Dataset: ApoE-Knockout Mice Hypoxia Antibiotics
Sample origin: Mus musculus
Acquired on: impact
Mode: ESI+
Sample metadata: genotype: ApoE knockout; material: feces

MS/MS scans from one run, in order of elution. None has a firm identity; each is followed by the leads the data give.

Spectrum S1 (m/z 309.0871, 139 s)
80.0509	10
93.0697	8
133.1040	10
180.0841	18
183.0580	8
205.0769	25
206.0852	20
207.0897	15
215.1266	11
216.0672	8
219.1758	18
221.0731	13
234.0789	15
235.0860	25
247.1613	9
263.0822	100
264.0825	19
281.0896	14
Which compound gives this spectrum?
Ion formula probably C17H13N2O4+.
Fragment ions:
- m/z 281.0896 C16H13N2O3+ loss of CO
- m/z 263.0822 C16H11N2O2+ loss of CH2O2
- m/z 235.0860 C15H11N2O+ loss of C2H2O3
- m/z 221.0731 C14H9N2O+ loss of C3H4O3
- m/z 216.0672 C12H10NO3+ loss of C5H3NO
- m/z 205.0769 C14H9N2+
- m/z 183.0580 C11H7N2O+
- m/z 80.0509 C5H6N+
Ranked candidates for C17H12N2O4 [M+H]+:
- Flazin, O=C(O)c1cc2c([nH]c3ccccc32)c(-c2ccc(CO)o2)n1 (47%)
- Chaetominedione, O=c1[nH]c(O)c2cc3ccccc3nc2c1-c1ccc(CO)o1 (5%)
- something else (48%)

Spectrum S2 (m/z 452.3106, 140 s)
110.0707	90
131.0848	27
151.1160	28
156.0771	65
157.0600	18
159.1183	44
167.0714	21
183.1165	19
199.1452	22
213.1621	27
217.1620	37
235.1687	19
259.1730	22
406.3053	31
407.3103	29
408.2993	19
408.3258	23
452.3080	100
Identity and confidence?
Likely formula C24H41N3O5 ([M+H]+, ion C24H42N3O5+). A better scan would help confirm this.
Fragment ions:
- m/z 452.3080 precursor
- m/z 408.3258 C23H42N3O3+ loss of CO2
- m/z 406.3053 C23H40N3O3+ loss of CH2O2
- m/z 259.1730 C17H23O2+
- m/z 199.1452 C10H19N2O2+
- m/z 183.1165 C14H15+
- m/z 167.0714 C9H11O3+
- m/z 159.1183 C12H15+
- m/z 157.0600 C6H9N2O3+
- m/z 156.0771 C6H10N3O2+
- m/z 131.0848 C10H11+
- m/z 110.0707 C5H8N3+

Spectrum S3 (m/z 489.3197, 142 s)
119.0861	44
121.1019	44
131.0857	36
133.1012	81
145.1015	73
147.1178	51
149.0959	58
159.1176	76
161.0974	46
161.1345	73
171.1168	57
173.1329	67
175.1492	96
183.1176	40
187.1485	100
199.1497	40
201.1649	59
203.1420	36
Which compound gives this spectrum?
Composition C29H45O6+; not identified further. A better scan would help confirm this.
Fragment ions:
- m/z 203.1420 C14H19O+
- m/z 201.1649 C15H21+
- m/z 199.1497 C15H19+
- m/z 187.1485 C14H19+
- m/z 183.1176 C14H15+
- m/z 175.1492 C13H19+
- m/z 173.1329 C13H17+
- m/z 171.1168 C13H15+
- m/z 161.1345 C12H17+
- m/z 161.0974 C11H13O+
- m/z 159.1176 C12H15+
- m/z 149.0959 C10H13O+
- m/z 147.1178 C11H15+
- m/z 145.1015 C11H13+
- m/z 133.1012 C10H13+
- m/z 131.0857 C10H11+
- m/z 121.1019 C9H13+
- m/z 119.0861 C9H11+
Ranked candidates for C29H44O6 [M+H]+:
- CC1(C)CCC2(C(=O)O)CCC3=C(CCC4C3(C)CCC3C4(C)CC(O)C(O)C3(C)C(=O)O)C2C1 (25%)
- something else (75%)

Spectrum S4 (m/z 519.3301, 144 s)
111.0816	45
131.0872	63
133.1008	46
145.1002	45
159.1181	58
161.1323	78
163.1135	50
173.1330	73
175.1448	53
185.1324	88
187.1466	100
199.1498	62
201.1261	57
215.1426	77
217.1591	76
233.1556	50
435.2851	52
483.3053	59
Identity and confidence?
Ion formula probably C30H47O7+.
Fragment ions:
- m/z 233.1556 C15H21O2+
- m/z 217.1591 C15H21O+
- m/z 215.1426 C15H19O+
- m/z 201.1261 C14H17O+
- m/z 199.1498 C15H19+
- m/z 187.1466 C14H19+
- m/z 185.1324 C14H17+
- m/z 173.1330 C13H17+
- m/z 163.1135 C11H15O+
- m/z 161.1323 C12H17+
- m/z 159.1181 C12H15+
- m/z 145.1002 C11H13+
- m/z 133.1008 C10H13+
- m/z 131.0872 C10H11+
- m/z 111.0816 C7H11O+

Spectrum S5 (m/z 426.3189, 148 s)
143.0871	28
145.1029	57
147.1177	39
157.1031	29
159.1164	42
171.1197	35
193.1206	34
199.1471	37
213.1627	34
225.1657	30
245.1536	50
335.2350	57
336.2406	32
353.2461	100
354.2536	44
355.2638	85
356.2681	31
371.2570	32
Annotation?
Composition C24H44NO5+; not identified further. Likely class: Steroids and steroid derivatives.
Fragment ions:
- m/z 355.2638 C24H35O2+ loss of H9NO3
- m/z 225.1657 C17H21+
- m/z 213.1627 C16H21+
- m/z 199.1471 C15H19+
- m/z 193.1206 C12H17O2+
- m/z 159.1164 C12H15+
- m/z 157.1031 C12H13+
- m/z 147.1177 C11H15+
- m/z 145.1029 C11H13+
- m/z 143.0871 C11H11+

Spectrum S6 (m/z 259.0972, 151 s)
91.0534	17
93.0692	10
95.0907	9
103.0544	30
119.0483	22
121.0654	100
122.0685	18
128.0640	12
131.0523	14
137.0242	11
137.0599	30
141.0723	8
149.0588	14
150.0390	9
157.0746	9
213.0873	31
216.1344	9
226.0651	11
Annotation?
[M+H]+ of C15H14O4; best candidate, uncertain: O-Desmethylangolensin, CC(C(=O)c1ccc(O)cc1O)c1ccc(O)cc1. Likely class: Stilbenes.
Fragment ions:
- m/z 149.0588 C9H9O2+
- m/z 137.0599 C8H9O2+
- m/z 137.0242 C7H5O3+
- m/z 121.0654 C8H9O+
- m/z 119.0483 C8H7O+
- m/z 103.0544 C8H7+
- m/z 93.0692 C7H9+
- m/z 91.0534 C7H7+
Ranked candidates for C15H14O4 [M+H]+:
- O-Desmethylangolensin, CC(C(=O)c1ccc(O)cc1O)c1ccc(O)cc1 (58%)
- Ononetin, COc1ccc(CC(=O)c2ccc(O)cc2O)cc1 (3%)
- something else (39%)

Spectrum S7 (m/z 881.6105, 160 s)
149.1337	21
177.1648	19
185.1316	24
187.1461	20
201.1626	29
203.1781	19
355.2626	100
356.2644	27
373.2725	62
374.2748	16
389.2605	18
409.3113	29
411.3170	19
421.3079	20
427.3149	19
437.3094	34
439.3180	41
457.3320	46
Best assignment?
Ion formula probably C46H86N2NaO12+. This ion alone may not settle the call.
Fragment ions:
- m/z 411.3170 C21H44N2NaO4+
- m/z 177.1648 C13H21+
- m/z 149.1337 C11H17+

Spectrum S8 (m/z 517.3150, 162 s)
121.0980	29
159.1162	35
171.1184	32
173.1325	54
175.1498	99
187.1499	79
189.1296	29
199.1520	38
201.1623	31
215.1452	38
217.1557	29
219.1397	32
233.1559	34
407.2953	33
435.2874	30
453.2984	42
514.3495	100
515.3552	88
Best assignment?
Likely formula C30H44O7 ([M+H]+, ion C30H45O7+). A better scan would help confirm this.
Fragment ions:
- m/z 453.2984 C29H41O4+ loss of CH2O2 + H2O
- m/z 435.2874 C29H39O3+ loss of CH6O4
- m/z 407.2953 C28H39O2+
- m/z 233.1559 C15H21O2+
- m/z 219.1397 C14H19O2+
- m/z 215.1452 C15H19O+
- m/z 201.1623 C15H21+
- m/z 189.1296 C13H17O+
- m/z 187.1499 C14H19+
- m/z 175.1498 C13H19+
- m/z 173.1325 C13H17+
- m/z 171.1184 C13H15+
- m/z 159.1162 C12H15+
